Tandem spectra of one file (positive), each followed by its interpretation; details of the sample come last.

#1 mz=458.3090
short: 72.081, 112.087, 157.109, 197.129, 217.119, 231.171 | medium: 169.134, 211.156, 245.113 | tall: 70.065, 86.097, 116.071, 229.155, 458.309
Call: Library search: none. Formula: undetermined. Small ions: 116.071 C5H10NO2+, 86.097 C5H12N+, 72.081 C4H10N+, 70.065 C4H8N+. Commonly read as 86.097 (leucine or isoleucine immonium), 70.065 (proline immonium), though other structures fit. Eluted at 0.7 min.

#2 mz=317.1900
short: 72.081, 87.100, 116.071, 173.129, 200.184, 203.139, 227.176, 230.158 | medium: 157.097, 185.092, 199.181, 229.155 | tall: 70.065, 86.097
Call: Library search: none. Formula candidates: C15H29N2O3S+ 0.19. Small ions: 116.071 C5H10NO2+, 86.097 C5H12N+, 72.081 C4H10N+, 70.065 C4H8N+. Commonly read as 86.097 (leucine or isoleucine immonium), 70.065 (proline immonium), though other structures fit. Eluted at 1.3 min.

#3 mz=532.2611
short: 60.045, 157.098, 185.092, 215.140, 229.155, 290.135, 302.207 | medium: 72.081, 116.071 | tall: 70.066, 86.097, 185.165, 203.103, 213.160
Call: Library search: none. Formula: undetermined. Small ions: 116.071 C5H10NO2+, 86.097 C5H12N+, 72.081 C4H10N+, 70.066 C4H8N+, 60.045 C2H6NO+. Commonly read as 86.097 (leucine or isoleucine immonium), 70.066 (proline immonium), though other structures fit. Eluted at 0.7 min.

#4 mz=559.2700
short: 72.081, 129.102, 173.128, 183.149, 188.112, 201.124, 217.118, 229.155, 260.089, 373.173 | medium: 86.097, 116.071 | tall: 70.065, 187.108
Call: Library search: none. Formula candidates: C22H43N2O14+ 0.09. Small ions: 116.071 C5H10NO2+, 86.097 C5H12N+, 72.081 C4H10N+, 70.065 C4H8N+. Commonly read as 86.097 (leucine or isoleucine immonium), 70.065 (proline immonium), though other structures fit. Eluted at 0.9 min.

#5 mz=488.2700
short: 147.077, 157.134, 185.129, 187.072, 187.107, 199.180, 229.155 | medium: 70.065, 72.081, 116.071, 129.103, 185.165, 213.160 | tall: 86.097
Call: Likely formula C21H37N5O8 ([M+H]+, ion C21H38N5O8+). Eluted at 0.9 min.
Assigned peaks: 70.065 C4H8N+ | 72.081 C4H10N+ | 86.097 C5H12N+ | 116.071 C5H10NO2+ | 129.103 C6H13N2O+ | 147.077 C5H11N2O3+ | 157.134 C8H17N2O+ | 185.129 C9H17N2O2+ | 185.165 C10H21N2O+ | 187.072 C7H11N2O4+ | 187.107 C8H15N2O3+ | 199.180 C11H23N2O+ | 213.160 C11H21N2O2+ | 229.155 C11H21N2O3+

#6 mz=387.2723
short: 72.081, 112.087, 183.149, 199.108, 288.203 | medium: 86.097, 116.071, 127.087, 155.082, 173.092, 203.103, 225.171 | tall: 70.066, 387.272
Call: Likely formula C17H34N6O4 ([M+H]+, ion C17H35N6O4+). A better scan would help confirm this. Eluted at 0.9 min.
Assigned peaks: 70.066 C4H8N+ | 72.081 C4H10N+ | 86.097 C5H12N+ | 112.087 C5H10N3+ | 116.071 C5H10NO2+ | 127.087 C6H11N2O+ | 155.082 C7H11N2O2+ | 173.092 C7H13N2O3+ | 183.149 C10H19N2O+ | 199.108 C9H15N2O3+ (C8H20N4O lost) | 203.103 C8H15N2O4+ (C9H20N4 lost) | 225.171 C11H21N4O+ (C6H14N2O3 lost) | 288.203 C12H26N5O3+ (C5H9NO lost) | 387.272 C17H35N6O4+ (precursor)

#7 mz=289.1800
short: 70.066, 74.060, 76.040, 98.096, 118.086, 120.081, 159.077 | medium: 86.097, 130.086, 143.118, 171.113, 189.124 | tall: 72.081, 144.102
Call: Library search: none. Formula: undetermined. Small ions: 98.096 C6H12N+, 86.097 C5H12N+, 76.040 C2H6NO2+, 74.060 C3H8NO+, 72.081 C4H10N+, 70.066 C4H8N+. Commonly read as 86.097 (leucine or isoleucine immonium), though other structures fit. Eluted at 1.0 min.

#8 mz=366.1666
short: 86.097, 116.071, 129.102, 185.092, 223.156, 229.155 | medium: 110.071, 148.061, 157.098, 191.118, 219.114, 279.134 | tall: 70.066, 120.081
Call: Tentatively Ala-Phe-Glu, CC(N)C(=O)NC(Cc1ccccc1)C(=O)NC(CCC(=O)O)C(=O)O or a related isomer (C17H23N3O6, [M+H]+). Eluted at 0.7 min.
Assigned peaks: 70.066 C4H8N+ | 86.097 C5H12N+ | 110.071 C5H8N3+ | 116.071 C5H10NO2+ | 120.081 C8H10N+ | 129.102 C6H13N2O+ | 148.061 C5H10NO4+ | 157.098 C7H13N2O2+ | 185.092 C8H13N2O3+ (C9H11NO3 lost) | 191.118 C11H15N2O+ (C6H9NO5 lost) | 219.114 C12H15N2O2+ (C5H9NO4 lost) | 229.155 C11H21N2O3+ (C6H3NO3 lost) | 279.134 C14H19N2O4+ (C3H5NO2 lost)
Structure candidates for C17H23N3O6 [M+H]+, most likely first: Ala-Phe-Glu, CC(N)C(=O)NC(Cc1ccccc1)C(=O)NC(CCC(=O)O)C(=O)O 7% | Phe-Ala-Glu, CC(NC(=O)C(N)Cc1ccccc1)C(=O)NC(CCC(=O)O)C(=O)O 7% | not listed 86%

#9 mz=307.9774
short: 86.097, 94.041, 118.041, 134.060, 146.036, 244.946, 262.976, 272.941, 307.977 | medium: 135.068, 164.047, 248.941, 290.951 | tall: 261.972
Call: Likely metal adduct ion. Eluted at 0.7 min.

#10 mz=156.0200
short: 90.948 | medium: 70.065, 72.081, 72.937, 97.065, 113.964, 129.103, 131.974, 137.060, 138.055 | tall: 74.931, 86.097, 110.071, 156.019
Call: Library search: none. Formula: undetermined. Eluted at 0.8 min.

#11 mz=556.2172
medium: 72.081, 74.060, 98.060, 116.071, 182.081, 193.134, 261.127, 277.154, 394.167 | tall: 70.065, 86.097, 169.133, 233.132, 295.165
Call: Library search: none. Formula: undetermined. Precursor loses C6H10O5 to 394.167. Small ions: 116.071 C5H10NO2+, 86.097 C5H12N+, 74.060 C3H8NO+, 72.081 C4H10N+, 70.065 C4H8N+. Commonly read as 86.097 (leucine or isoleucine immonium), 70.065 (proline immonium), though other structures fit. Eluted at 1.0 min.

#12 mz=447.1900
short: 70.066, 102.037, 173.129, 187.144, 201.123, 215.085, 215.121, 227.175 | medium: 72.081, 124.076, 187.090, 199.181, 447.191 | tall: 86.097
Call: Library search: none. Formula: undetermined. Small ions: 86.097 C5H12N+, 72.081 C4H10N+, 70.066 C4H8N+. Commonly read as 86.097 (leucine or isoleucine immonium), though other structures fit. Eluted at 1.2 min.

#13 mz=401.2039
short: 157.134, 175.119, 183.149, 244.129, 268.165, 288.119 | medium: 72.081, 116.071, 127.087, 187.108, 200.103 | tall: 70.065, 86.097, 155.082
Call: Best ion formula, uncertain: C17H29N4O7+. This ion alone may not settle the call. Eluted at 0.8 min.
Assigned peaks: 70.065 C4H8N+ | 72.081 C4H10N+ | 86.097 C5H12N+ | 116.071 C5H10NO2+ | 127.087 C6H11N2O+ | 155.082 C7H11N2O2+ | 157.134 C8H17N2O+ | 175.119 C6H15N4O2+ | 183.149 C10H19N2O+ | 187.108 C8H15N2O3+ | 200.103 C8H14N3O3+ | 244.129 C10H18N3O4+ (C7H11NO3 lost) | 268.165 C13H22N3O3+ (C4H7NO4 lost) | 288.119 C11H18N3O6+ (C6H11NO lost)

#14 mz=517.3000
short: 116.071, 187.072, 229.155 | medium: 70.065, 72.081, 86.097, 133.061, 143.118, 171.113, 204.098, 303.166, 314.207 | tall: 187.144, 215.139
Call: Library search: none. Formula: undetermined. Small ions: 116.071 C5H10NO2+, 86.097 C5H12N+, 72.081 C4H10N+, 70.065 C4H8N+. Commonly read as 86.097 (leucine or isoleucine immonium), 70.065 (proline immonium), though other structures fit. Eluted at 1.0 min.

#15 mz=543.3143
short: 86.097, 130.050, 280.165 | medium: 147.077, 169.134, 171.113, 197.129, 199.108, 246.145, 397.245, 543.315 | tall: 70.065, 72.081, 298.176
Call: Best ion formula, uncertain: C24H43N6O8+. Eluted at 1.2 min.
Assigned peaks: 70.065 C4H8N+ | 72.081 C4H10N+ | 86.097 C5H12N+ | 130.050 C5H8NO3+ | 147.077 C5H11N2O3+ | 169.134 C9H17N2O+ | 171.113 C8H15N2O2+ | 197.129 C10H17N2O2+ | 199.108 C9H15N2O3+ | 246.145 C10H20N3O4+ | 280.165 C14H22N3O3+ | 298.176 C14H24N3O4+ | 397.245 C19H33N4O5+ (C5H10N2O3 lost) | 543.315 C24H43N6O8+ (precursor)
Structure candidates for C24H42N6O8 [M+H]+, most likely first: CCCC(N)C(=O)N1CCCC1C(=O)NC(C(=O)NC(CC(N)=O)C(=O)NC(C(=O)O)C(C)CC)C(C)O (in silico) 5% | CC(C)C(N)C(=O)NC(C(=O)NC(C(=O)N1CCCC1C(=O)NC(CCC(N)=O)C(=O)O)C(C)C)C(C)O 5% | CCC(C)C(NC(=O)C(CO)NC(=O)C(N)C(C)C)C(=O)N1CCCC1C(=O)NC(CCC(N)=O)C(=O)O 4% | not listed 86%

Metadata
Source given for the study: environmental samples
MS platform: Q Exactive
Preparation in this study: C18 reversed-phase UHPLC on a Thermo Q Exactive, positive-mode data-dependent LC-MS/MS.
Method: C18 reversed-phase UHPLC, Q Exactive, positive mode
Data set: EMP 500 Metabolomics
MassIVE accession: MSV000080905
